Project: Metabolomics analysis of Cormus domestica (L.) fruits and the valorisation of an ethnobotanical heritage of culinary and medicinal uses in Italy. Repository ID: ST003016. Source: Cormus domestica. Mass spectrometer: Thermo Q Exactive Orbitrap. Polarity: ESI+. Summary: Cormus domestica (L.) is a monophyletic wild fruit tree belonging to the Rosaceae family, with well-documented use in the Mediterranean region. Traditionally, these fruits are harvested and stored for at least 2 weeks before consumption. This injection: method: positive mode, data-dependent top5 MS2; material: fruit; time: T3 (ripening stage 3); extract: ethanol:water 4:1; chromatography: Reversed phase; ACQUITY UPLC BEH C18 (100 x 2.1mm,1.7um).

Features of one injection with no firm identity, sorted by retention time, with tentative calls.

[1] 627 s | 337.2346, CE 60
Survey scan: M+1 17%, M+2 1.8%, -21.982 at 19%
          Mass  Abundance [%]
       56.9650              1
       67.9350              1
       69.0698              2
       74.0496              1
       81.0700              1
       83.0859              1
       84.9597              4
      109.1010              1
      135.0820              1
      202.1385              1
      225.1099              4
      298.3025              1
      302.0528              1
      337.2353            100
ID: Ion formula C18H34NaO4+; adduct and structure open. This ion alone may not settle the call.

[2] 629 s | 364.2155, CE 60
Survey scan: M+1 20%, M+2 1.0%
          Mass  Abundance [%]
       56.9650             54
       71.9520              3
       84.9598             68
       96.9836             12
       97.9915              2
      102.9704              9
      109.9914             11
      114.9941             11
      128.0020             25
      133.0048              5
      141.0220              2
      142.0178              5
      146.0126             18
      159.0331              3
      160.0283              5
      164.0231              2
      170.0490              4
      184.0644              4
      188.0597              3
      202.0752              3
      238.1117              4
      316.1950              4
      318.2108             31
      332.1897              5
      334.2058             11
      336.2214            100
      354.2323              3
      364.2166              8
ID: Reads as calcium adduct ion (CaC16H37N2O2Cl+).

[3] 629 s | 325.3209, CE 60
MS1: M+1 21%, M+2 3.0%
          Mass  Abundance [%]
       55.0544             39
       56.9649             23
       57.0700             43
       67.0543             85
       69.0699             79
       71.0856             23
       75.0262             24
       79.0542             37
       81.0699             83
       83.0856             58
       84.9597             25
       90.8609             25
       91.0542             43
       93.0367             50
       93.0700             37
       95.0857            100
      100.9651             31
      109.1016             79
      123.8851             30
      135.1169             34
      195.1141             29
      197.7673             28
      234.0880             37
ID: Fragments with one fitting formula: 109.1016 C8H13+, 95.0857 C7H11+, 93.0700 C7H9+, 91.0542 C7H7+, 83.0856 C6H11+, 81.0699 C6H9+, 79.0542 C6H7+, 71.0856 C5H11+, 69.0699 C5H9+, 67.0543 C5H7+, 57.0700 C4H9+, 55.0544 C4H7+. Ranked ion formulas (unconfirmed): C20H41N2O+ 0.46.

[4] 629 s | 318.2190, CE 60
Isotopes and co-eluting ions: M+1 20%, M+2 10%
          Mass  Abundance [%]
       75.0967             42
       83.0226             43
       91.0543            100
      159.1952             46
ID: Ion formula C18H33KNO+; adduct and structure open. This ion alone may not settle the call. Some main peaks are unassigned, so the spectrum may be mixed.

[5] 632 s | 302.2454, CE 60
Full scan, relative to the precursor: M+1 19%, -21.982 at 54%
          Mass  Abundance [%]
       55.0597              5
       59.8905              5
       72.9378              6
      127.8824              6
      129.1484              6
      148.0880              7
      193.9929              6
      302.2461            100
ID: Ion formula C18H33NNaO+; adduct and structure open. This ion alone may not settle the call.

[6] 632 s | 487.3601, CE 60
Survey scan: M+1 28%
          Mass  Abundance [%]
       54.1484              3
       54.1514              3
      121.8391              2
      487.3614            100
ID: Ion formula C25H52NaO7+; adduct and structure open. This ion alone may not settle the call.

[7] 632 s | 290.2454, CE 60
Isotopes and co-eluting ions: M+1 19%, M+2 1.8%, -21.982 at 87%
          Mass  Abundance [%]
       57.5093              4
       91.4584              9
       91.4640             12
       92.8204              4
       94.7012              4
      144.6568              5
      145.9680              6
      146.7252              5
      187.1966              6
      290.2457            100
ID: Ion formula C17H33NNaO+; adduct and structure open. This ion alone may not settle the call.

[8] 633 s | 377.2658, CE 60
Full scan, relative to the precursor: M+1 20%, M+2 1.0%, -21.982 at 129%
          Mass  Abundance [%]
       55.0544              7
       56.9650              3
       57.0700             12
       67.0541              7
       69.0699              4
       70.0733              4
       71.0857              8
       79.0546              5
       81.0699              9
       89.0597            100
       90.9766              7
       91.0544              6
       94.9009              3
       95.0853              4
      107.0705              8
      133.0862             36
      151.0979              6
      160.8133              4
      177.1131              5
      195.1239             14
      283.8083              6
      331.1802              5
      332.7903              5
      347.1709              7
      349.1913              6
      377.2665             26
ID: Fragments with one fitting formula: 151.0979 C7H11N4+, 133.0862 C6H13O3+, 107.0705 C4H11O3+, 91.0544 C7H7+, 89.0597 C4H9O2+, 81.0699 C6H9+, 79.0546 C6H7+, 71.0857 C5H11+, 67.0541 C5H7+, 57.0700 C4H9+, 55.0544 C4H7+.

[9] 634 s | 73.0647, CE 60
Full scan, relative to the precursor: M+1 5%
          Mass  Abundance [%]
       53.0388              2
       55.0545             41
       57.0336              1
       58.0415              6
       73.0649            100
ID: Likely formula C4H8O ([M+H]+, ion C4H9O+). Likely class: Organooxygen compounds.
Annotated peaks: 55.0545: C4H7+ (loss of H2O); 73.0649: C4H9O+ (precursor)
Structure candidates for C4H8O [M+H]+, most likely first: 0.33 Butanone, CCC(C)=O; 0.11 2-methylpropanal, CC(C)C=O; 0.56 something else

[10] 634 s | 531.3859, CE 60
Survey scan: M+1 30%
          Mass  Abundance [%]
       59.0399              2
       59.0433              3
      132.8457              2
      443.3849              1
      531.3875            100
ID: Tentative composition C27H56NaO8+. This ion alone may not settle the call.

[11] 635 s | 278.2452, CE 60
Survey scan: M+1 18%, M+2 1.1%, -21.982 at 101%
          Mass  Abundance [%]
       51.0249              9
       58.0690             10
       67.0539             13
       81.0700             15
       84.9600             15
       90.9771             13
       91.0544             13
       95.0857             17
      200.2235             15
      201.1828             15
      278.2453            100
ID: Ion formula C16H33NNaO+; adduct and structure open. This ion alone may not settle the call.

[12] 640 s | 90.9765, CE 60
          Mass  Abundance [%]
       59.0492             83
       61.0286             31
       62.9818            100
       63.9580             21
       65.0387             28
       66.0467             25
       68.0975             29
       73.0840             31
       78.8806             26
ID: Mass differences fit CO to 62.9818.

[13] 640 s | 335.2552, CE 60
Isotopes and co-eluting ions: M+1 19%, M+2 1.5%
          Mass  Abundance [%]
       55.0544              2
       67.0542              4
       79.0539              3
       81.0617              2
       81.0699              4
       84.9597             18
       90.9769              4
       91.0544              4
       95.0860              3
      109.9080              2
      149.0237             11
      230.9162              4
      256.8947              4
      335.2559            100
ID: Fragments with one fitting formula: 95.0860 C7H11+, 91.0544 C7H7+, 81.0699 C6H9+, 79.0539 C6H7+, 67.0542 C5H7+, 55.0544 C4H7+.

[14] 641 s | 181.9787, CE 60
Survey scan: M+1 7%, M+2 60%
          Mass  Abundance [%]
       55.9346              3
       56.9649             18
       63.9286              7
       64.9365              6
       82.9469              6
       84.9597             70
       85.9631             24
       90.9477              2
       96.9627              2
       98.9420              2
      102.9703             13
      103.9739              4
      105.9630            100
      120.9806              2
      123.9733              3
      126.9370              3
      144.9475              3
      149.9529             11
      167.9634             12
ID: Likely inorganic or metal-containing ion.

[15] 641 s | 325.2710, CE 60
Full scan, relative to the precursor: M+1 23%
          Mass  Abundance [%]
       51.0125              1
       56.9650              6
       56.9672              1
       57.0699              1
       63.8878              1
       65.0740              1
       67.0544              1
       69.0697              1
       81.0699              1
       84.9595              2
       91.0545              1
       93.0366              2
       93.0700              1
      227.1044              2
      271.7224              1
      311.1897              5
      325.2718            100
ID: Fragments with one fitting formula: 93.0700 C7H9+, 91.0545 C7H7+, 81.0699 C6H9+, 69.0697 C5H9+, 67.0544 C5H7+, 57.0699 C4H9+.

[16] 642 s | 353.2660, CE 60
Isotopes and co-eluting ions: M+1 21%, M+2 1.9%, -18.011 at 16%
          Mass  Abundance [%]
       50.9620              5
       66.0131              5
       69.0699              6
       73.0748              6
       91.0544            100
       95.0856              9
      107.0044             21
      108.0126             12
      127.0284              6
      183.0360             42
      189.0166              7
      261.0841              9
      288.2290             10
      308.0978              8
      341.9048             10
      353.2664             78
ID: Fragments with one fitting formula: 95.0856 C7H11+, 91.0544 C7H7+, 69.0699 C5H9+.

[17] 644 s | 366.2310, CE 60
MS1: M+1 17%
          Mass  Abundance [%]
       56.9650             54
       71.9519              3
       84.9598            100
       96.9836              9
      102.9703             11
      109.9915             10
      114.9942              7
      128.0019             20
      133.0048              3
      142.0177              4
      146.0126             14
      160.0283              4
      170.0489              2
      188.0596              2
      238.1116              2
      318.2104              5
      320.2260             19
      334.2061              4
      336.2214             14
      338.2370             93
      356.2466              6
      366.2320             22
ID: Mass differences fit CO to 338.2370, CH2O to 336.2214, CH2O2 to 320.2260.

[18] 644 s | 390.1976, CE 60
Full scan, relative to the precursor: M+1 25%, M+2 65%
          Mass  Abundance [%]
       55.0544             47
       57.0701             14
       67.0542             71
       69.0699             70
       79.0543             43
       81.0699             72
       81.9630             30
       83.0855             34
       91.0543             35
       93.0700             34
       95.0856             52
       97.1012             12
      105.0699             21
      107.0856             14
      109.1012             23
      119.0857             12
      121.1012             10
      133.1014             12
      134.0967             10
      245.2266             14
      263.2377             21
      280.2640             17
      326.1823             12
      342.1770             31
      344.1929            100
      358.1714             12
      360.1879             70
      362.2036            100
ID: Mass differences fit CO to 362.2036, CH2O to 360.1879, CH4O to 358.1714, CH2O2 to 344.1929. Fragments with one fitting formula: 134.0967 C9H12N+, 133.1014 C10H13+, 121.1012 C9H13+, 119.0857 C9H11+, 109.1012 C8H13+, 107.0856 C8H11+, 105.0699 C8H9+, 97.1012 C7H13+, 95.0856 C7H11+, 93.0700 C7H9+, 91.0543 C7H7+, 83.0855 C6H11+, 81.0699 C6H9+, 79.0543 C6H7+, 69.0699 C5H9+, 67.0542 C5H7+, 57.0701 C4H9+, 55.0544 C4H7+.

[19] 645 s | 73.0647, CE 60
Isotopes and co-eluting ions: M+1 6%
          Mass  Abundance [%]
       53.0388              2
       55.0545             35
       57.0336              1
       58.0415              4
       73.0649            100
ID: Likely formula C4H8O ([M+H]+, ion C4H9O+). Likely class: Organooxygen compounds.
Annotated peaks: 55.0545: C4H7+ (loss of H2O); 57.0336: C3H5O+ (loss of CH4); 73.0649: C4H9O+ (precursor)
Structure candidates for C4H8O [M+H]+, most likely first: 0.33 Butanone, CCC(C)=O; 0.11 2-methylpropanal, CC(C)C=O; 0.56 something else
